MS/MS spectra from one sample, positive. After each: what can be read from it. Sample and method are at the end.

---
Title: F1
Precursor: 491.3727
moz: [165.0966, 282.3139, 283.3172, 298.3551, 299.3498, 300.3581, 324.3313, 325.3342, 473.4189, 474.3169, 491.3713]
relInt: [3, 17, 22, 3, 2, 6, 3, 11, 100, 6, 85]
Tentative composition C28H52NaO5+. Another ion of the same compound would help confirm this. Observed at 5.8 min.

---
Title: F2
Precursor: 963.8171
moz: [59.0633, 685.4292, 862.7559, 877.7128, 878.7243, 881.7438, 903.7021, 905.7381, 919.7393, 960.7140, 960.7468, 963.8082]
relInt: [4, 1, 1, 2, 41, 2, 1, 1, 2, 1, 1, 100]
Tentative composition C61H107N2O6+. Another ion of the same compound would help confirm this. Confidence 0.70. Observed at 10.2 min.
Peak formulas, by exact mass: 963.8082 precursor; 878.7243 C56H96NO6+ (loss of C5H11N)

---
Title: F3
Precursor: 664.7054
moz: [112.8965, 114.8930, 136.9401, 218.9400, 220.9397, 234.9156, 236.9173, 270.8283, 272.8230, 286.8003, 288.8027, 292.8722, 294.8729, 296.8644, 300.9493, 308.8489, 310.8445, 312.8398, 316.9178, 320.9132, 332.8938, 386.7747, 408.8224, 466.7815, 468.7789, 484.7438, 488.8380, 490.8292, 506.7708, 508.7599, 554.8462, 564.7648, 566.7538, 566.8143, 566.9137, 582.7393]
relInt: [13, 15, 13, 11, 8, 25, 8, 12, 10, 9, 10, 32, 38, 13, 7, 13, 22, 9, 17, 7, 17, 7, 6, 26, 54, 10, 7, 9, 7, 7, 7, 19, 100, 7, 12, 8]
Reads as inorganic or metal-containing ion. Confidence 0.65. Observed at 0.4 min.

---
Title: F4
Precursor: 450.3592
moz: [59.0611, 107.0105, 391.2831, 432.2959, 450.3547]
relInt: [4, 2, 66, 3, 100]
Fragments with one fitting formula: 59.0611 C2H7N2+. Candidate ion formulas, none certain: C27H48NO4+ 0.13. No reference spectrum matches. Observed at 2.3 min.

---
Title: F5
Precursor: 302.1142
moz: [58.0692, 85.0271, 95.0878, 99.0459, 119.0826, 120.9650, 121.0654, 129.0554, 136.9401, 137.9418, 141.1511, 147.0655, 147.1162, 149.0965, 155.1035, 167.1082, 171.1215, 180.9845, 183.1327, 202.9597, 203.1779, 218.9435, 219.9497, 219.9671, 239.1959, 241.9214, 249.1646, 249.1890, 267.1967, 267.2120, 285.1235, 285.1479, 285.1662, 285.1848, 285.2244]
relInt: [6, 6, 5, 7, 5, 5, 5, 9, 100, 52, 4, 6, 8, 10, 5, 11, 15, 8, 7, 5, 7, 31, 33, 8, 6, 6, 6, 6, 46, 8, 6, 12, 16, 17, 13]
Fragments with one fitting formula: 149.0965 C10H13O+, 147.1162 C11H15+, 129.0554 C6H9O3+, 121.0654 C8H9O+. No confident formula. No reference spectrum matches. Observed at 0.5 min.

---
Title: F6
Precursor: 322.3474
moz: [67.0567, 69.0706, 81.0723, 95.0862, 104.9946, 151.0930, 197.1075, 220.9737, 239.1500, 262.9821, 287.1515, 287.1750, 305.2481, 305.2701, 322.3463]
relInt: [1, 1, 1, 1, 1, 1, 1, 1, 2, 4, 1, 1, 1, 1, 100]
Fragments with one fitting formula: 95.0862 C7H11+, 69.0706 C5H9+. No confident formula. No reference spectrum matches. Observed at 3.7 min.

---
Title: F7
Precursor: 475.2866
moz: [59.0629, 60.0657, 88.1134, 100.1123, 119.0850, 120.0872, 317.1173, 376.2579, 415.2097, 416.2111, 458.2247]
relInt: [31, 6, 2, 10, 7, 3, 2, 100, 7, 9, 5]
Fragments with one fitting formula: 119.0850 C9H11+, 100.1123 C6H14N+. No confident formula. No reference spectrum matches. Observed at 0.7 min.

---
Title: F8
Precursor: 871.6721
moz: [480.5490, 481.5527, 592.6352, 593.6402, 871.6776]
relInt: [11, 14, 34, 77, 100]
Tentative composition C55H92NaO6+. Another ion of the same compound would help confirm this. Observed at 9.6 min.

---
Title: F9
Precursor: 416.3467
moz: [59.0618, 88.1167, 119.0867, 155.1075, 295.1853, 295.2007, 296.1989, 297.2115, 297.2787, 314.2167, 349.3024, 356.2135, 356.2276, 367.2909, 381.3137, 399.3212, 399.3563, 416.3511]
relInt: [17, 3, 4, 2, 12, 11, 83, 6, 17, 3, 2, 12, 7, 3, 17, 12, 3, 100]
Losses from the precursor: NH3 to 399.3212. Candidate ion formulas, none certain: C22H46N3O4+ 0.19. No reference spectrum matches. Observed at 2.2 min.

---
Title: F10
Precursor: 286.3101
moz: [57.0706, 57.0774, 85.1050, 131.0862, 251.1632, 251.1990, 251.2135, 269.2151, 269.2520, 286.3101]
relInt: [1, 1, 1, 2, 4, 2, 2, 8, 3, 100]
Fragments with one fitting formula: 57.0706 C4H9+. No confident formula. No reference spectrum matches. Observed at 4.5 min.

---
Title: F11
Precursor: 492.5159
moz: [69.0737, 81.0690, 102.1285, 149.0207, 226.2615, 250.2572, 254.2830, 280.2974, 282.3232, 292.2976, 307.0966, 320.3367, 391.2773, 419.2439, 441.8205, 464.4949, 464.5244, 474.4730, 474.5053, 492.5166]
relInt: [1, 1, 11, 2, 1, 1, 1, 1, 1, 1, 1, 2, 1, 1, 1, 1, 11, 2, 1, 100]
Losses from the precursor: H2O to 474.5053. Fragments with one fitting formula: 102.1285 C6H16N+. No confident formula. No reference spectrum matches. Observed at 8.4 min.

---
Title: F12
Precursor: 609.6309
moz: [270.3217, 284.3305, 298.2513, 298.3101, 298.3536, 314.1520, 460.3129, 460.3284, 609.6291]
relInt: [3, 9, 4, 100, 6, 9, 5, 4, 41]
Candidate ion formulas, none certain: C39H81N2O2+ 0.18. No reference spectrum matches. Observed at 4.7 min.

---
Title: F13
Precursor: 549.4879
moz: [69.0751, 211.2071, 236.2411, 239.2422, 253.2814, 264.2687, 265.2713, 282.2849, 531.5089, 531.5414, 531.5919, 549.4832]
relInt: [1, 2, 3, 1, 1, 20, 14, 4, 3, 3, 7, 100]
Tentative composition C35H65O4+. Another ion of the same compound would help confirm this. Observed at 7.5 min.

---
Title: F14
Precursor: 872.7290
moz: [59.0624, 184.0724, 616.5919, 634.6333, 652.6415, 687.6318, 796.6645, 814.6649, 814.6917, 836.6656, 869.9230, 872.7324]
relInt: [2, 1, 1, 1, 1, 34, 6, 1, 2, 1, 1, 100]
Tentative composition C49H98N3O9+. Another ion of the same compound would help confirm this. Confidence 0.57. Observed at 8.0 min.
Peak formulas, by exact mass: 872.7324 precursor; 796.6645 C47H90NO8+ (loss of C2H8N2O)

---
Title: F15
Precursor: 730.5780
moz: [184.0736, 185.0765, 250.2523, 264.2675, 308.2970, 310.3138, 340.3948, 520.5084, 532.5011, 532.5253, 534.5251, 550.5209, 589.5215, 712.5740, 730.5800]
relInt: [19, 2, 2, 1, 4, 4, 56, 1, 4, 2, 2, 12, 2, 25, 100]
Candidate ion formulas, none certain: C41H80NO9+ 0.21. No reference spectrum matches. Observed at 6.3 min.

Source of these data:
Organism or sample type: Mus musculus
Study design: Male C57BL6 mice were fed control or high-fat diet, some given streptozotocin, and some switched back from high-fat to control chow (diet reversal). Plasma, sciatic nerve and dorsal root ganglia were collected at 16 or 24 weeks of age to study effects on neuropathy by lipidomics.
Material: dorsal root ganglia
Time: 16 weeks of age
Treatment: high-fat diet
Strain: C57BL/6
Study: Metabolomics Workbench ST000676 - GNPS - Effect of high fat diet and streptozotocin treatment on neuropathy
